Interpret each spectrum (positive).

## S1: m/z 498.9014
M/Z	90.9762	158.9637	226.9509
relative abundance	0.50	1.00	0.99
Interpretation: Probably not a sample metabolite as such: salt cluster ion, C7H3O10F6Na6+. Confidence 0.96. Elutes at 0.6 min.

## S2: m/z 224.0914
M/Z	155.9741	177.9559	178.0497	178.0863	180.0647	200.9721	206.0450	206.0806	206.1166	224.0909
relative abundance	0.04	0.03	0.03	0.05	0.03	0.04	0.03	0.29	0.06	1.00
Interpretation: Likely formula C11H13NO4 ([M+H]+, ion C11H14NO4+). Confidence 0.72. Elutes at 0.8 min.
Peak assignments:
  m/z 224.0909 C11H14NO4+ precursor
  m/z 206.0806 C11H12NO3+ (H2O lost)
  m/z 180.0647 C9H10NO3+ (C2H4O lost)
  m/z 178.0863 C10H12NO2+ (CH2O2 lost)
  m/z 178.0497 C9H8NO3+ (C2H6O lost)

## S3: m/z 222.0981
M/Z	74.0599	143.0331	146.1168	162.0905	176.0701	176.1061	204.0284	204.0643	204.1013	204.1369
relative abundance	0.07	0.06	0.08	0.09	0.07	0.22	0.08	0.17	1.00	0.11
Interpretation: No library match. No confident formula. Low-mass fragments fit 162.0905 C10H12NO+, 146.1168 C7H16NO2+, 74.0599 C3H8NO+. Elutes at 1.0 min.

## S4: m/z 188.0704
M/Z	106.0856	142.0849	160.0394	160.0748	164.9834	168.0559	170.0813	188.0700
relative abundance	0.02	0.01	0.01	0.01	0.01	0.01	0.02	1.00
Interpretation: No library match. No confident formula. Precursor loses CO to 160.0748, C2H4 to 160.0394. Low-mass fragments fit 160.0748 C10H10NO+. Elutes at 1.4 min.

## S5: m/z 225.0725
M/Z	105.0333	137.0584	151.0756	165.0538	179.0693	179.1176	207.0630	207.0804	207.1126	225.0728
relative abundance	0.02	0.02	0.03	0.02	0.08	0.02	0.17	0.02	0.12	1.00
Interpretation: Likely formula C9H14O5 ([M+Na]+, ion C9H14NaO5+). Confidence 0.89. Elutes at 1.5 min.
Peak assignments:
  m/z 225.0728 C9H14NaO5+ precursor
  m/z 207.0630 C9H12NaO4+ (H2O lost)
  m/z 165.0538 C9H9O3+ (H5NaO2 lost)
  m/z 151.0756 C9H11O2+ (H3NaO3 lost)
  m/z 137.0584 C8H9O2+ (CH5NaO3 lost)
  m/z 105.0333 C7H5O+

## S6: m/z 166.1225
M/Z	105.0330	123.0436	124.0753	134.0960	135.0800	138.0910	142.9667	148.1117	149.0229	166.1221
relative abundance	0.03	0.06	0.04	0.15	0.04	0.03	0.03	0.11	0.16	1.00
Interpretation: Ion formula C10H16NO+; adduct and structure open. Confidence 0.99. Elutes at 1.8 min.
Peak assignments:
  m/z 166.1221 C10H16NO+ precursor
  m/z 148.1117 C10H14N+ (H2O lost)
  m/z 138.0910 C8H12NO+ (C2H4 lost)
  m/z 135.0800 C9H11O+ (CH5N lost)
  m/z 134.0960 C9H12N+ (CH4O lost)
  m/z 124.0753 C7H10NO+ (C3H6 lost)

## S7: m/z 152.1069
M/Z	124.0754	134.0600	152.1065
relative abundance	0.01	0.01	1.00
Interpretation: Ion formula C9H14NO+; adduct and structure open. Elutes at 2.2 min.

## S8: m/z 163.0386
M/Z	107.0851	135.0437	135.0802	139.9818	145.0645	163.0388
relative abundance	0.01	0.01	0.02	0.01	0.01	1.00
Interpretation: Tentative composition C9H7O3+. This spectrum alone may not be enough to confirm it. Elutes at 3.1 min.

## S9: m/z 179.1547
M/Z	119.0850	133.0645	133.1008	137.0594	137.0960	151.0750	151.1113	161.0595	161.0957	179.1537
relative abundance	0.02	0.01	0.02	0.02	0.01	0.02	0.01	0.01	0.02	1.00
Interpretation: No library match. No confident formula. Low-mass fragments fit 133.1008 C10H13+, 119.0850 C9H11+. Elutes at 3.7 min.

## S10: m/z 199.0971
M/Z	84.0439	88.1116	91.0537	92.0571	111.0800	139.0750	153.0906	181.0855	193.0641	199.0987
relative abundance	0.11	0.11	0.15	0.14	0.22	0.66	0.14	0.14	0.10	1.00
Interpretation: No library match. No confident formula. Precursor loses H2O to 181.0855, CH2O2 to 153.0906, C2H4O2 to 139.0750. Low-mass fragments fit 153.0906 C9H13O2+, 139.0750 C8H11O2+, 111.0800 C7H11O+, 91.0537 C7H7+. Elutes at 3.8 min.

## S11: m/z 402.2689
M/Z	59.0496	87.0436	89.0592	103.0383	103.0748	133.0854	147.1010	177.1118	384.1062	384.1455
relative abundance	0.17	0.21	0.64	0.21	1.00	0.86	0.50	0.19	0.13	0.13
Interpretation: [M+NH4]+ of C17H36O9; a weak lead is COCCOCCOCCOCCOCCOCCOCCOCCO or something close to it. Likely class: Organooxygen compounds. Confidence 0.51. Elutes at 3.9 min.
Chance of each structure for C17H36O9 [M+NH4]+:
  0.42 COCCOCCOCCOCCOCCOCCOCCOCCO
  0.58 none of these
Peak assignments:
  m/z 177.1118 C8H17O4+
  m/z 147.1010 C7H15O3+
  m/z 133.0854 C6H13O3+
  m/z 103.0748 C5H11O2+
  m/z 103.0383 C4H7O3+
  m/z 89.0592 C4H9O2+
  m/z 87.0436 C4H7O2+
  m/z 59.0496 C3H7O+

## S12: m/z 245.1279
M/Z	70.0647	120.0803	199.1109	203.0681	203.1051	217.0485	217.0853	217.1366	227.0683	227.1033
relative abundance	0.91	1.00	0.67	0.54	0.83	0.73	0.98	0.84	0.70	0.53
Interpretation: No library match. No confident formula. Low-mass fragments fit 120.0803 C8H10N+, 70.0647 C4H8N+. Elutes at 3.9 min.

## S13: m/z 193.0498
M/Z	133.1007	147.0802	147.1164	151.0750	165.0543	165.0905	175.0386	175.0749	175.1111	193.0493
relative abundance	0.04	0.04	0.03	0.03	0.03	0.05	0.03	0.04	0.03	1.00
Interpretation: Likely formula C10H8O4 ([M+H]+, ion C10H9O4+). Elutes at 4.0 min.

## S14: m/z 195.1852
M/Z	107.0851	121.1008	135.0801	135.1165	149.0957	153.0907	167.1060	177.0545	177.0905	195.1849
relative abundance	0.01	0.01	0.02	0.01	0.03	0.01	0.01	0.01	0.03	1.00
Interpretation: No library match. No confident formula. Low-mass fragments fit 135.1165 C10H15+, 121.1008 C9H13+, 107.0851 C8H11+. Elutes at 4.2 min.

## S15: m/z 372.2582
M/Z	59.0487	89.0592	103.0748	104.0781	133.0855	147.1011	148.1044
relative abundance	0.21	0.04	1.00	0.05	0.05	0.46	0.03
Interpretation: [M+NH4]+ of C16H34O8, probably COCCOCCOCCOCCOCCOCCOCCOC. Likely class: Organooxygen compounds. Confidence 0.79. Elutes at 4.3 min.
Chance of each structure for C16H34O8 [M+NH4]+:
  0.79 COCCOCCOCCOCCOCCOCCOCCOC
  0.21 none of these
Peak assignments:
  m/z 147.1011 C7H15O3+ from *CCOCCOCCOC
  m/z 133.0855 C6H13O3+ from *COCCOCCOC
  m/z 103.0748 C5H11O2+ from *CCOCCOC
  m/z 89.0592 C4H9O2+ from *COCCOC
  m/z 59.0487 C3H7O+

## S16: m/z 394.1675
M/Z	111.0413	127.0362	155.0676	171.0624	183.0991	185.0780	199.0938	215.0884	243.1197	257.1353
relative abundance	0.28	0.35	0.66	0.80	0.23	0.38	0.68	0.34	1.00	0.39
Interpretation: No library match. Formula candidates: C14H29NNaO10+, score 0.10. Elutes at 4.6 min.

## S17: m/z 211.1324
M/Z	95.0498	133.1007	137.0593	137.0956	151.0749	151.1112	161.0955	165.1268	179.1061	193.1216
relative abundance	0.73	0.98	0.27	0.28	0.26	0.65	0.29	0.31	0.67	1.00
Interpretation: Likely formula C12H18O3 ([M+H]+, ion C12H19O3+). Confidence 0.70. Elutes at 4.9 min.
Peak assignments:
  m/z 193.1216 C12H17O2+ (H2O lost)
  m/z 179.1061 C11H15O2+ (CH4O lost)
  m/z 165.1268 C11H17O+ (CH2O2 lost)
  m/z 161.0955 C11H13O+ (CH6O2 lost)
  m/z 151.1112 C10H15O+ (C2H4O2 lost)
  m/z 151.0749 C9H11O2+ (C3H8O lost)
  m/z 137.0956 C9H13O+ (C3H6O2 lost)
  m/z 137.0593 C8H9O2+ (C4H10O lost)
  m/z 133.1007 C10H13+ (C2H6O3 lost)

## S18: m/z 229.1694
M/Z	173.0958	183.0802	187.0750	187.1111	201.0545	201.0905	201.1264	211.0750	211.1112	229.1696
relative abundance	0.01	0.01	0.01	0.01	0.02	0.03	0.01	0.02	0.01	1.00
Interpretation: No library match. No confident formula. Elutes at 5.0 min.

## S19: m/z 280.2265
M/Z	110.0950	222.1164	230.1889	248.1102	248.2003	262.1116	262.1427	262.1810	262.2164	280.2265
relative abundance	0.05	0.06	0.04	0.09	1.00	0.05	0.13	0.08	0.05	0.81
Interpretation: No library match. Formula candidates: C17H30NO2+, score 0.83. If right, neutral C17H29NO2, [M+H]+. If C17H30NO2+: assigned ions: 262.2164 C17H28NO+, 248.2003 C16H26NO+, 230.1889 C16H24N+. Precursor loses CH4O to 248.2003. Elutes at 5.4 min.

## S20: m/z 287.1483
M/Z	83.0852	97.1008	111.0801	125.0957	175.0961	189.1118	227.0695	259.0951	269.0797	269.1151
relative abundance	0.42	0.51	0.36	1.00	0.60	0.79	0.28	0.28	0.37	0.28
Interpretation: Tentative composition C14H23O6+. Confidence 0.80. Elutes at 5.4 min.
Peak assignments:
  m/z 189.1118 C9H17O4+ (C5H6O2 lost)
  m/z 175.0961 C8H15O4+
  m/z 125.0957 C8H13O+
  m/z 111.0801 C7H11O+
  m/z 97.1008 C7H13+
  m/z 83.0852 C6H11+

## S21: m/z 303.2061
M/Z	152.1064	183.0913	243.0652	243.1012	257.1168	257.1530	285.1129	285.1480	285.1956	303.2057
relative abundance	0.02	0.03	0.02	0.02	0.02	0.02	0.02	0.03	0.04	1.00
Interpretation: Possibly a dimer of the ion at 152.1064. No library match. No confident formula. Precursor loses H2O to 285.1956. Low-mass fragments fit 152.1064 C9H14NO+. Elutes at 5.6 min.

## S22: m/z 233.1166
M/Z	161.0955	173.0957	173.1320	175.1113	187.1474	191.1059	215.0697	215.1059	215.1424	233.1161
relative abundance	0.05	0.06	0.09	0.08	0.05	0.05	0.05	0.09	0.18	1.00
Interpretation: Ion formula C14H17O3+; adduct and structure open. Confidence 1.00. Elutes at 6.0 min.
Peak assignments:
  m/z 233.1161 C14H17O3+ precursor
  m/z 215.1059 C14H15O2+ (H2O lost)
  m/z 191.1059 C12H15O2+ (C2H2O lost)
  m/z 175.1113 C12H15O+ (C2H2O2 lost)
  m/z 173.0957 C12H13O+ (C2H4O2 lost)
  m/z 161.0955 C11H13O+ (C3H4O2 lost)

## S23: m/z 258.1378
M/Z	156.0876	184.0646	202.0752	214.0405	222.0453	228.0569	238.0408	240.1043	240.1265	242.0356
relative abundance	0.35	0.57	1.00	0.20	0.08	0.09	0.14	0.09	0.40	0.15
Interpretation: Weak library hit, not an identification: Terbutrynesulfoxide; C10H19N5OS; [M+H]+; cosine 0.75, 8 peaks. No confident formula. Precursor loses H2O to 240.1265, C4H8 to 202.0752. Elutes at 6.0 min.

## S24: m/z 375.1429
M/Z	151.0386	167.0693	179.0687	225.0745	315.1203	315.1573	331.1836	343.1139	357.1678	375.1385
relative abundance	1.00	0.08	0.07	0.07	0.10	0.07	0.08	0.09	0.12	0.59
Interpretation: Likely formula C20H22O7 ([M+H]+, ion C20H23O7+). Confidence 0.83. Elutes at 6.2 min.
Peak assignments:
  m/z 375.1385 C20H23O7+ precursor
  m/z 225.0745 C11H13O5+
  m/z 167.0693 C9H11O3+
  m/z 151.0386 C8H7O3+

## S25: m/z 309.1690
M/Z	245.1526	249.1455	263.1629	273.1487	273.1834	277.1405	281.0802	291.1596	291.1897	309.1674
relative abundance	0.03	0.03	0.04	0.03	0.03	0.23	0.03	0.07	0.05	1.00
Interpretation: Tentative composition C17H25O5+. A better scan would help confirm this. Elutes at 6.3 min.

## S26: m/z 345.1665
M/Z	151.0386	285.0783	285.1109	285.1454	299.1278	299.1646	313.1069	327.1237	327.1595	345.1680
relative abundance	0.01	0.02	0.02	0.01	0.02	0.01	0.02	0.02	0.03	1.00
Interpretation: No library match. No confident formula. Precursor loses C2H4O2 to 285.1454. Elutes at 6.4 min.

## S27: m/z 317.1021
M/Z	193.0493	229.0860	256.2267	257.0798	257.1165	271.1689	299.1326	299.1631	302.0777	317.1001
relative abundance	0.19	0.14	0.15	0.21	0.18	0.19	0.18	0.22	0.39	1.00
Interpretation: Tentative composition C17H17O6+. Elutes at 6.4 min.

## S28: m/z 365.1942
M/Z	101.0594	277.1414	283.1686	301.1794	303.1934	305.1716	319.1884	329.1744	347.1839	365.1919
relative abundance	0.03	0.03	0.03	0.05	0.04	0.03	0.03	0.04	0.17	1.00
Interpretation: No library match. Formula candidates: C20H29O6+, score 0.85. If right, neutral C20H28O6, [M+H]+. If C20H29O6+: main product ions: 347.1839 C20H27O5+, 329.1744 C20H25O4+, 319.1884 C19H27O4+, 301.1794 C19H25O3+, 283.1686 C19H23O2+, 101.0594 C5H9O2+. Precursor loses H2O to 347.1839, CH2O2 to 319.1884. Elutes at 6.4 min.

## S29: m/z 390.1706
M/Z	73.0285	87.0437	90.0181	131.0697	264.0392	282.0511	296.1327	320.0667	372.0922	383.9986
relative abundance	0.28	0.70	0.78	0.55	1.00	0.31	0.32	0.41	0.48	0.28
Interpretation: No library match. No confident formula. Low-mass fragments fit 131.0697 C6H11O3+, 87.0437 C4H7O2+, 73.0285 C3H5O2+. Elutes at 6.7 min.

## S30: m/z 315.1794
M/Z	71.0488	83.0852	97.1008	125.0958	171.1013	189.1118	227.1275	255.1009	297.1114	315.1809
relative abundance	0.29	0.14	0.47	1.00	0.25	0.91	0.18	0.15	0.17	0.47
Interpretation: Tentative composition C16H27O6+. This ion alone may not settle the call. Confidence 0.58. Elutes at 6.7 min.
Peak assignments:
  m/z 315.1809 C16H27O6+ precursor
  m/z 227.1275 C12H19O4+ (C4H8O2 lost)
  m/z 189.1118 C9H17O4+
  m/z 171.1013 C9H15O3+
  m/z 125.0958 C8H13O+
  m/z 97.1008 C7H13+
  m/z 83.0852 C6H11+
  m/z 71.0488 C4H7O+

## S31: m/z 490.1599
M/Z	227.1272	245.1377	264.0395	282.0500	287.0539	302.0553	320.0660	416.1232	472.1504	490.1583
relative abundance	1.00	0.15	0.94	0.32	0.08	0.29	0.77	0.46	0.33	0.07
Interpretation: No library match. Formula candidates: C26H24N3O7+, score 0.79. If right, neutral C26H23N3O7, [M+H]+. If C26H24N3O7+: fragment formulas: 416.1232 C23H18N3O5+, 320.0660 C17H10N3O4+, 287.0539 C15H11O6+, 282.0500 C14H8N3O4+. Elutes at 6.9 min.

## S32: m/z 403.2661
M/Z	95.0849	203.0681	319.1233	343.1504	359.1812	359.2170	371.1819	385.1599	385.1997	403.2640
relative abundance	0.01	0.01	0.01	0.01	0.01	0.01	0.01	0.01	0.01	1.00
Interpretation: Tentative composition C19H40NaO7+. This ion alone may not settle the call. Elutes at 6.9 min.

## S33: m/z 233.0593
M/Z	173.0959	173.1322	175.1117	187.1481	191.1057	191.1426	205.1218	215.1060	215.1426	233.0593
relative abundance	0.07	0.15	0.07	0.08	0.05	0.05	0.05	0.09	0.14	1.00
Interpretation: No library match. No confident formula. Elutes at 7.1 min.

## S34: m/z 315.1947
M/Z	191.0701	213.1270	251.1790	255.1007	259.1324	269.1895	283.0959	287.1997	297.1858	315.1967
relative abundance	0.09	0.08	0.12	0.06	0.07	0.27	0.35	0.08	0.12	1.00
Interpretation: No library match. No confident formula. Precursor loses CO to 287.1997, CH2O2 to 269.1895, C4H8 to 259.1324, CH2O2 + H2O to 251.1790. Elutes at 7.2 min.

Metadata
Source given for the study: environmental samples
Instrument: LTQ Orbitrap Elite
Material: sea spray aerosol on filter
Data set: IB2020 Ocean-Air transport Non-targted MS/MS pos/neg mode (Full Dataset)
